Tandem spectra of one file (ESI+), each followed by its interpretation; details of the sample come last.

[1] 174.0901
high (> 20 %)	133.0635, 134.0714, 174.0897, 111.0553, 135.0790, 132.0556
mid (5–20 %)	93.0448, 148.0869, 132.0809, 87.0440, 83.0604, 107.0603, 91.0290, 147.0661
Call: Small ions: 147.0661 C7H7N4+, 134.0714 C7H8N3+, 132.0809 C9H10N+, 132.0556 C7H6N3+, 107.0603 C6H7N2+. No confident formula. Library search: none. RT = 11.6 min

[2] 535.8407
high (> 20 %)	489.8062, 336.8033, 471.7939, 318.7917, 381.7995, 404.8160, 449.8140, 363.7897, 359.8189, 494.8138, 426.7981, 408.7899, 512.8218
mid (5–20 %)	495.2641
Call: Likely inorganic or metal-containing ion. Confidence 0.80. RT = 11.6 min

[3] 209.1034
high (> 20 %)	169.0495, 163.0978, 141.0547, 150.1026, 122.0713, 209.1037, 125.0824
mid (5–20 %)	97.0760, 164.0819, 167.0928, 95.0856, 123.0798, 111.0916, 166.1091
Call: Ion formula probably C9H13N4O2+. This scan alone may not settle the call. Confidence 0.76. RT = 11.7 min.
Annotated peaks: m/z 95.0856 C7H11+ loss of C2H2N4O2 | m/z 97.0760 C5H9N2+ loss of C4H4N2O2 | m/z 111.0916 C6H11N2+ loss of C3H2N2O2 | m/z 122.0713 C6H8N3+ loss of C3H5NO2 | m/z 125.0824 C5H9N4+ loss of C4H4O2 | m/z 150.1026 C8H12N3+ loss of CHNO2 | m/z 163.0978 C8H11N4+ loss of CH2O2 | m/z 164.0819 C8H10N3O+ loss of CH3NO | m/z 167.0928 C7H11N4O+ loss of C2H2O | m/z 209.1037 C9H13N4O2+ precursor

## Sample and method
Instrument: Q Exactive
Preparation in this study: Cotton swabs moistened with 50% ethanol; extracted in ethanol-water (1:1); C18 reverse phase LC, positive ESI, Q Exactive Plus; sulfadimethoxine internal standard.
Method: C18 positive ESI Q Exactive Plus
Run type: pooled QC
Project: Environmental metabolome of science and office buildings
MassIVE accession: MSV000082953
